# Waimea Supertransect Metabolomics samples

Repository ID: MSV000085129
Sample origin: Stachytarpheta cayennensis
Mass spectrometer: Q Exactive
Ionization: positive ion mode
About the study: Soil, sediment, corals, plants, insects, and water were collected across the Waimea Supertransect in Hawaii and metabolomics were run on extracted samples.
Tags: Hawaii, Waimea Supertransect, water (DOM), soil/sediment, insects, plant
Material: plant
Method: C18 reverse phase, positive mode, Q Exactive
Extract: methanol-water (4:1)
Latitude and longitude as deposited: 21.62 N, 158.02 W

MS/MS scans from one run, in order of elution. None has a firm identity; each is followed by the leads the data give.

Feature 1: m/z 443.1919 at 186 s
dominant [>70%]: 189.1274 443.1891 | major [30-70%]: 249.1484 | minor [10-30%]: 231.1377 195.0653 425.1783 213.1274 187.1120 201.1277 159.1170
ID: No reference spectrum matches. Ranked ion formulas (unconfirmed): C21H31O10+, score 0.83; C22H27N4O6+, score 0.17. If right, neutral C21H30O10, [M+H]+. Assuming C21H31O10+: main product ions: 249.1484 C15H21O3+, 231.1377 C15H19O2+, 213.1274 C15H17O+, 201.1277 C14H17O+, 195.0653 C10H11O4+, 189.1274 C13H17O+, 187.1120 C13H15O+, 159.1170 C12H15+.

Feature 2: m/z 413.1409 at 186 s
dominant [>70%]: 413.1411 [C17H26NaO10+ (precursor)] | major [30-70%]: 251.0889 [C11H16NaO5+] | minor [10-30%]: 395.1311 [C17H24NaO9+ loss of H2O] 235.0940 [C11H16NaO4+] | trace [<10%]: 251.1634 233.1540 [C15H21O2+] 215.1429 [C15H19O+] 237.1109 [C11H18NaO4+] 159.1169 [C12H15+] 119.0861 [C9H11+]
ID: Likely formula C17H26O10 ([M+Na]+, ion C17H26NaO10+). (p = 0.88)

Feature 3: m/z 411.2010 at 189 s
dominant [>70%]: 189.1273 [C13H17O+] | major [30-70%]: 249.1484 [C15H21O3+] | minor [10-30%]: 231.1378 [C15H19O2+] 213.1273 [C15H17O+] 201.1273 [C14H17O+] 161.0961 [C11H13O+] 174.1039 [C12H14O+•] 159.1169 [C12H15+] 219.1379 [C14H19O2+] | trace [<10%]: 173.0961 [C12H13O+]
ID: Likely formula C21H30O8 ([M+H]+, ion C21H31O8+). (p = 0.77)

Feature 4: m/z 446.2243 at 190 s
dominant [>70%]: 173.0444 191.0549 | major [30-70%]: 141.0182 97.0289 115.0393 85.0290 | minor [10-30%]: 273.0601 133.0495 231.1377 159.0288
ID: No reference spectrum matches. No formula scored well. Fragments with one fitting formula: 159.0288 C6H7O5+, 141.0182 C6H5O4+, 133.0495 C5H9O4+, 115.0393 C5H7O3+, 97.0289 C5H5O2+, 85.0290 C4H5O2+.

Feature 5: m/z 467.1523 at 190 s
dominant [>70%]: 273.1460 [C15H22NaO3+] | major [30-70%]: 431.1668 | minor [10-30%]: 399.1631 201.1641 [C15H21+] 127.0393 [C6H7O3+] 449.1759 109.0290 [C6H5O2+] 85.0291 [C4H5O2+] 81.0341 [C5H5O+] | trace [<10%]: 159.1168 [C12H15+]
ID: Likely formula C20H28O11 ([M+Na]+, ion C20H28NaO11+). This ion alone may not settle the call. (p = 0.89)

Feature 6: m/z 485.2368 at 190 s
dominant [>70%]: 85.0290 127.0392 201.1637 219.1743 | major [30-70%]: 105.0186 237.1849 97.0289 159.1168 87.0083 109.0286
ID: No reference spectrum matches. Ranked ion formulas (unconfirmed): C24H37O10+, score 0.26. Fragments with one fitting formula: 159.1168 C12H15+, 127.0392 C6H7O3+, 109.0286 C6H5O2+, 105.0186 C3H5O4+, 97.0289 C5H5O2+, 87.0083 C3H3O3+, 85.0290 C4H5O2+.

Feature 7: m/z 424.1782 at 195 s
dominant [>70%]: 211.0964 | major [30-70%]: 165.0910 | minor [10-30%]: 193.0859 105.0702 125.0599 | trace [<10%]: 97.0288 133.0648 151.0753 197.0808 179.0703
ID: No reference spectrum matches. Ranked ion formulas (unconfirmed): C21H30NO6S+, score 0.21. Fragments with one fitting formula: 125.0599 C7H9O2+, 105.0702 C8H9+, 97.0288 C5H5O2+.

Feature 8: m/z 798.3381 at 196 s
dominant [>70%]: 211.0965 [C11H15O4+] | minor [10-30%]: 165.0910 [C10H13O2+] 193.0860 [C11H13O3+] | trace [<10%]: 229.1070 [C11H17O5+] 105.0702 [C8H9+] 125.0599 [C7H9O2+] 197.0810 133.0648 179.0702 151.0753
ID: Ion formula probably C32H57NNaO20+. This ion alone may not settle the call. (p = 0.63)

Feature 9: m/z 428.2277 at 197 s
dominant [>70%]: 213.1273 [C15H17O+] 249.1484 [C15H21O3+] | major [30-70%]: 231.1378 [C15H19O2+] | minor [10-30%]: 198.1038 [C14H14O+•] 201.1274 [C14H17O+] | trace [<10%]: 185.1325 [C14H17+] 157.1011 [C12H13+] 171.1168 170.1090 195.1169
ID: Tentatively Pteroside D, Cc1cc2c(c(C)c1CCOC1OC(CO)C(O)C(O)C1O)C(=O)C(C)(C)C2O or a related isomer (C21H30O8, [M+NH4]+). (p = 0.50).
Possible structures for C21H30O8 [M+NH4]+ (probability): Pteroside D, Cc1cc2c(c(C)c1CCOC1OC(CO)C(O)C(O)C1O)C(=O)C(C)(C)C2O (31%); Pteroside A, Cc1cc2c(c(C)c1CCOC1OC(CO)C(O)C(O)C1O)C(=O)C(C)(CO)C2 (24%); Cc1cc2c(c(CO)c1CCOC1OC(CO)C(O)C(O)C1O)C(=O)C(C)C2C (4%); not listed (41%)

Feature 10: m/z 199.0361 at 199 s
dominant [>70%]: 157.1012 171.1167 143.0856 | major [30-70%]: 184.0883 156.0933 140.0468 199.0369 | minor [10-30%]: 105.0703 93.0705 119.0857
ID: Ion formula probably C10H8NaO3+. May be an in-source fragment.

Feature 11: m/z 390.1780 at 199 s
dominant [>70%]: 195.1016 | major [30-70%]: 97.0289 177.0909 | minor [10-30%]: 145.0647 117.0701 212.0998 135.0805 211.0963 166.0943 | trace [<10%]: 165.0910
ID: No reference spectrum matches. No formula scored well. Fragments with one fitting formula: 145.0647 C10H9O+, 135.0805 C9H11O+, 117.0701 C9H9+, 97.0289 C5H5O2+.

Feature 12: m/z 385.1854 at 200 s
dominant [>70%]: 207.1380 [C13H19O2+] 189.1274 [C13H17O+] | minor [10-30%]: 97.0289 [C5H5O2+] 123.0806 [C8H11O+] 151.0753 [C9H11O2+] 149.0961 [C10H13O+] 161.1325 [C12H17+] 231.0627 165.1273 [C11H17O+] 225.1483 [C13H21O3+]
ID: Likely formula C19H28O8 ([M+H]+, ion C19H29O8+). (p = 0.75)

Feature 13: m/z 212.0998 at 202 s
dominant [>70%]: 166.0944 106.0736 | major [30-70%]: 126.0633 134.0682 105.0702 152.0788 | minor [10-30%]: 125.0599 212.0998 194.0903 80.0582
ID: The ion is C11H15O4+. The selected precursor is its M+1 isotope peak.

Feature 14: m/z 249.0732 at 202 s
dominant [>70%]: 231.0628 [C11H12NaO4+ loss of H2O] | major [30-70%]: 199.0366 | minor [10-30%]: 249.0733 [C11H14NaO5+ (precursor)] | trace [<10%]: 213.0522 203.0679 [C10H12NaO3+ loss of CH2O2] 213.1274 231.1375 198.1041
ID: [M+Na]+ of C11H14O5; best candidate, uncertain: Genipin, COC(=O)C1=COC(O)C2C(CO)=CCC12. (p = 0.58).
Possible structures for C11H14O5 [M+Na]+ (probability): Genipin, COC(=O)C1=COC(O)C2C(CO)=CCC12 (58%); COC(=O)C1=C2CCC(C)=C2C(O)OC1O (7%); not listed (35%)

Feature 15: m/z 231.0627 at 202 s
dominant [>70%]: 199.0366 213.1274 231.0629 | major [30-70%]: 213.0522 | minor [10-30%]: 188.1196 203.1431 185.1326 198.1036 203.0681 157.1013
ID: Likely formula C11H12O4 ([M+Na]+, ion C11H12NaO4+).

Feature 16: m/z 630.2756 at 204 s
dominant [>70%]: 167.0704 [C9H11O3+] | major [30-70%]: 205.0859 [C12H13O3+] 383.1490 217.0859 [C13H13O3+] 231.1016 [C14H15O3+] | minor [10-30%]: 173.0597 [C11H9O2+] 385.1650 401.1598 247.0960 [C14H15O4+] 85.0292 [C4H5O2+]
ID: Tentatively COc1cc(C(OC)C2COC(c3cc(OC)c(O)c(OC)c3)C2COC2OC(CO)C(O)C(O)C2O)cc(OC)c1O or a related isomer (C29H40O14, [M+NH4]+). Class: Lignan glycosides. (p = 0.52).
Possible structures for C29H40O14 [M+NH4]+ (probability): COc1cc(C(OC)C2COC(c3cc(OC)c(O)c(OC)c3)C2COC2OC(CO)C(O)C(O)C2O)cc(OC)c1O (41%); COc1cc(C2OCC(C(OC)c3cc(OC)c(OC4OC(CO)C(O)C(O)C4O)c(OC)c3)C2CO)cc(OC)c1O (in silico) (4%); not listed (55%)

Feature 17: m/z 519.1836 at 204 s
dominant [>70%]: 519.1850 [C24H32NaO11+ (precursor)] | major [30-70%]: 176.1515 175.1481 [C13H19+] 475.1940 [C23H32NaO9+ loss of CO2] 177.1638 [C13H21+] 178.1673 | minor [10-30%]: 119.0858 [C9H11+] 174.1358 173.1324 [C13H17+] 433.1830 [C21H30NaO8+ loss of C3H2O3]
ID: Ion formula probably C24H32NaO11+. (p = 0.69)

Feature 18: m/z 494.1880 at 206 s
dominant [>70%]: 211.0965 [C11H15O4+] | major [30-70%]: 165.0910 [C10H13O2+] | minor [10-30%]: 193.0860 [C11H13O3+] 105.0702 [C8H9+] 125.0599 [C7H9O2+] | trace [<10%]: 133.0648 [C9H9O+] 195.0652 [C10H11O4+] 151.0753 [C9H11O2+] 197.0808 [C10H13O4+] 179.0702
ID: Likely formula C20H28O13 ([M+NH4]+, ion C20H32NO13+). (p = 0.84)

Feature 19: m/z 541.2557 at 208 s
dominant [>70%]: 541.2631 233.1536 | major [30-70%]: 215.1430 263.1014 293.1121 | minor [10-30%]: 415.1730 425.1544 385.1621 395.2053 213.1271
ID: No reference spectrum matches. No formula scored well.

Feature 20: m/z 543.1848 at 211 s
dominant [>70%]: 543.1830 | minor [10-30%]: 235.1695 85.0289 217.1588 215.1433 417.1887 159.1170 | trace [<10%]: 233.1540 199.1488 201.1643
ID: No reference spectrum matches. No formula scored well. Fragments with one fitting formula: 159.1170 C12H15+, 85.0289 C4H5O2+.

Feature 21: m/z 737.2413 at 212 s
dominant [>70%]: 737.2413 [C36H42NaO15+ (precursor)] | minor [10-30%]: 217.0472 [C10H10NaO4+] 361.0895 [C16H18NaO8+] | trace [<10%]: 707.2299 181.0493 [C9H9O4+] 173.0574 [C9H10NaO2+] 259.0585 [C12H12NaO5+] 289.0690 [C13H14NaO6+] 485.1456 [C25H25O10+] 211.0965 [C11H15O4+]
ID: Likely formula C36H42O15 ([M+Na]+, ion C36H42NaO15+). (p = 0.76)

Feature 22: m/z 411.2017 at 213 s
dominant [>70%]: 97.0289 [C5H5O2+] | major [30-70%]: 145.1012 [C11H13+] 215.1429 [C15H19O+] 233.1535 [C15H21O2+] 159.1168 [C12H15+] 119.0857 [C9H11+] 173.0962 [C12H13O+] 187.1481 [C14H19+] 173.1324 [C13H17+] 107.0860 [C8H11+]
ID: Likely formula C21H30O8 ([M+H]+, ion C21H31O8+). (p = 0.83)

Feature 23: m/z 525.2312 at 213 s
dominant [>70%]: 217.1586 [C15H21O+] 525.2291 [C24H38NaO11+ (precursor)] | minor [10-30%]: 199.1481 [C15H19+] 85.0290 [C4H5O2+] 481.2407 [C23H38NaO9+ loss of CO2] | trace [<10%]: 507.2194 289.0531 [C9H14NaO9+] 201.1637 [C15H21+] 129.0547 [C6H9O3+] 439.2301 [C21H36NaO8+ loss of C3H2O3]
ID: Likely formula C24H38O11 ([M+Na]+, ion C24H38NaO11+). This scan alone may not settle the call. (p = 0.82)

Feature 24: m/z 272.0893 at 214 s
dominant [>70%]: 272.0891 [C13H15NNaO4+ (precursor)] | minor [10-30%]: 231.0625 [C11H12NaO4+ loss of C2H3N] 199.0366 [C10H8NaO3+ loss of C3H7NO] | trace [<10%]: 231.1378 254.0787 [C13H13NNaO3+ loss of H2O] 188.1196 213.0520 [C11H10NaO3+ loss of C2H5NO] 203.1439 203.0677 [C10H12NaO3+ loss of C3H3NO] 213.1269
ID: Ion formula probably C13H15NNaO4+. This ion alone may not settle the call. (p = 0.88)

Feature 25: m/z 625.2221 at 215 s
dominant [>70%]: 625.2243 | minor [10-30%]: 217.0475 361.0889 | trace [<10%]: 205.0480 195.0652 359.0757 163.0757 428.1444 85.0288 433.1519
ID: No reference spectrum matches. No formula scored well. Fragments with one fitting formula: 85.0288 C4H5O2+.

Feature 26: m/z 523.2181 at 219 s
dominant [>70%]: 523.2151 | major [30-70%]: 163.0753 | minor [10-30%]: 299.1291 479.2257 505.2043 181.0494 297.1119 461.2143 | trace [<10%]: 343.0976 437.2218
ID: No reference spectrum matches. No formula scored well.

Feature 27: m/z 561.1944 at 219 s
dominant [>70%]: 379.0999 [C16H20NaO9+] | major [30-70%]: 561.1953 [C26H34NaO12+ (precursor)] | minor [10-30%]: 319.0790 [C14H16NaO7+] | trace [<10%]: 289.0687 [C13H14NaO6+] 181.0495 [C9H9O4+] 85.0290 259.0590 217.0479 235.1693 236.1722
ID: Likely formula C26H34O12 ([M+Na]+, ion C26H34NaO12+). (p = 0.72)

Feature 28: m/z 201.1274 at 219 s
dominant [>70%]: 201.1274 [C14H17O+ (precursor)] 145.1012 [C11H13+ loss of C3H4O] 159.1168 [C12H15+ loss of C2H2O] 173.1325 [C13H17+ loss of CO] | major [30-70%]: 131.0857 [C10H11+ loss of C4H6O] | minor [10-30%]: 107.0859 [C8H11+ loss of C6H6O] 105.0703 [C8H9+ loss of C6H8O] 93.0704 [C7H9+] 119.0858 [C9H11+ loss of C5H6O] 95.0860 [C7H11+]
ID: The ion is C14H17O+. This scan alone may not settle the call. (p = 0.97)

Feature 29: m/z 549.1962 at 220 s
dominant [>70%]: 167.0703 [C9H11O3+] 337.1067 [C20H17O5+] | major [30-70%]: 351.1225 [C21H19O5+] 191.0703 [C11H11O3+] 369.1332 [C21H21O6+] 339.1225 [C20H19O5+] 305.0806 319.0963 357.1331 [C20H21O6+] 217.0858 [C13H13O3+]
ID: Tentatively COc1cc(C2Oc3c(OC)cc(C=CC=O)cc3C2COC2OC(CO)C(O)C(O)C2O)cc(OC)c1O or a related isomer (C27H32O12, [M+H]+). Class: 2-arylbenzofuran flavonoids. (p = 0.51).
Possible structures for C27H32O12 [M+H]+ (probability): COc1cc(C2Oc3c(OC)cc(C=CC=O)cc3C2COC2OC(CO)C(O)C(O)C2O)cc(OC)c1O (29%); not listed (71%)

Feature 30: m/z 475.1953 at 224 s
dominant [>70%]: 475.1949 [C23H32NaO9+ (precursor)] | minor [10-30%]: 415.1731 [C21H28NaO7+ loss of C2H4O2] 313.1407 [C17H22NaO4+] 213.1275 [C15H17O+] | trace [<10%]: 163.0394 [C9H7O3+] 231.1385 [C15H19O2+] 192.1099 312.1335 [C17H21NaO4+•] 231.0638 [C11H12NaO4+] 191.1072 [C12H15O2+]
ID: Likely formula C23H32O9 ([M+Na]+, ion C23H32NaO9+). (p = 0.79)
